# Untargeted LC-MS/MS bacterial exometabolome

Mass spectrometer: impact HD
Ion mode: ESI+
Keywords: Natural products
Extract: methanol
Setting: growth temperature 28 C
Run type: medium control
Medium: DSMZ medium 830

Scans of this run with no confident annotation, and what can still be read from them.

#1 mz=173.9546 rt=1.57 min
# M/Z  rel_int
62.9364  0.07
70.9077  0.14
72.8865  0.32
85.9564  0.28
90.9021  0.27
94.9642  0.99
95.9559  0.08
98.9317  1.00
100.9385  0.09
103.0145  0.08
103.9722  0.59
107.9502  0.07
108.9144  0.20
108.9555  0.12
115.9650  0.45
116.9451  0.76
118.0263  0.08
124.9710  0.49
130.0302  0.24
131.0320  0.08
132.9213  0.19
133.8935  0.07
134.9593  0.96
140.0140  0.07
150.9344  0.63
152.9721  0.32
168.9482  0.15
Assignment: Likely inorganic or metal-containing ion.

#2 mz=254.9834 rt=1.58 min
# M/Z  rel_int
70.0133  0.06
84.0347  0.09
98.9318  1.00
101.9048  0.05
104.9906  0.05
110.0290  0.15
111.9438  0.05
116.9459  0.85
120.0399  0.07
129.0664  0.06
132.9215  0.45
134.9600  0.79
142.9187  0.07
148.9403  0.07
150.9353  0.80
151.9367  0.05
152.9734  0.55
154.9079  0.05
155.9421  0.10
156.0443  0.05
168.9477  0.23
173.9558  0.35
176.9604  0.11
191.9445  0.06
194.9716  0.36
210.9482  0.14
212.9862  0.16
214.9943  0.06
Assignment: Likely inorganic or metal-containing ion.

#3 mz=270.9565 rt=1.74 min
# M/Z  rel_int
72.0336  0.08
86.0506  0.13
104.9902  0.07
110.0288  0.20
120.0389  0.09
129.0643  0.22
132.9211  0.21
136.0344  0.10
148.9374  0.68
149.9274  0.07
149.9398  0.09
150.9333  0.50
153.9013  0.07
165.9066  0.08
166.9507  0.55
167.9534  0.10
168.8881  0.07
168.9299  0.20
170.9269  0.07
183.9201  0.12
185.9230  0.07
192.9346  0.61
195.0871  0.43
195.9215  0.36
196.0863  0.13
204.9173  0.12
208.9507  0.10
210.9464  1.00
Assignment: Likely inorganic or metal-containing ion. A better scan would help confirm this.

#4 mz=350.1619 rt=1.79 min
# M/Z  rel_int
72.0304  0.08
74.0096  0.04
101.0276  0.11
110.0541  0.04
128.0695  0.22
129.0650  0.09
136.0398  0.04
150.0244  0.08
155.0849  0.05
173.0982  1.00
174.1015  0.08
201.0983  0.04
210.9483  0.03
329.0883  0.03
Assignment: Formula candidates: C10H30N3O6P2+, score 0.11.

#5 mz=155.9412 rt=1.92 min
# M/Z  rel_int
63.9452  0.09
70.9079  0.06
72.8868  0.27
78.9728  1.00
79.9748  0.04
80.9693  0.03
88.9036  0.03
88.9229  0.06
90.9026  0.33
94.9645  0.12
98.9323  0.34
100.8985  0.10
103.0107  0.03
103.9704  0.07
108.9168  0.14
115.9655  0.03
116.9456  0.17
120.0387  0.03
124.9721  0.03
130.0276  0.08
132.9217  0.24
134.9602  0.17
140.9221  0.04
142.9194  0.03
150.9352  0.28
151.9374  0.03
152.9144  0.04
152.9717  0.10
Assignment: Likely inorganic or metal-containing ion.

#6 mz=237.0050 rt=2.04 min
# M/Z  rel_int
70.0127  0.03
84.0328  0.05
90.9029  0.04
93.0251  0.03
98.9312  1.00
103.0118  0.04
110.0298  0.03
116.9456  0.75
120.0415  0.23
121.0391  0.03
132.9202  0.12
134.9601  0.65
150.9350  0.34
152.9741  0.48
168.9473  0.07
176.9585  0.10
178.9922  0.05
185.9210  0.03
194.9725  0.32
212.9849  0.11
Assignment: Likely inorganic or metal-containing ion.

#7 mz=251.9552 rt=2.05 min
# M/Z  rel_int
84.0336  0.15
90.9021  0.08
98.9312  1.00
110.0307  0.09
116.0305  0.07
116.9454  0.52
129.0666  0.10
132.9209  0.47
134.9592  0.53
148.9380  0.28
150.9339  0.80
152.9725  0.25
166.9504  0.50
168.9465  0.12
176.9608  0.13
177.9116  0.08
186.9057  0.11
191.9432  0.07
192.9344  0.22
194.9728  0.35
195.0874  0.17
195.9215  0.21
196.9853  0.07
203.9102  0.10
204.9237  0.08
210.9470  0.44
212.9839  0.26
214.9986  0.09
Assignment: Likely inorganic or metal-containing ion.

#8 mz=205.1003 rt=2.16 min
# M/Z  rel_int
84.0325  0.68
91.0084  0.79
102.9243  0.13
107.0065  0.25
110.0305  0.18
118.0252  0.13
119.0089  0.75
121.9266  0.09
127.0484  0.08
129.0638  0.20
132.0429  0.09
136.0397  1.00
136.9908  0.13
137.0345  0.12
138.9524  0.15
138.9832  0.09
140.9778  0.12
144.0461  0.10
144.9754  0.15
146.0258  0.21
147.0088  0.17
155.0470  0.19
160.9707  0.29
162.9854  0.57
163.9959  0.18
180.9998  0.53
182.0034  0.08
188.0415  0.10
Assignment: Neutral losses: C3H9N to 146.0258.
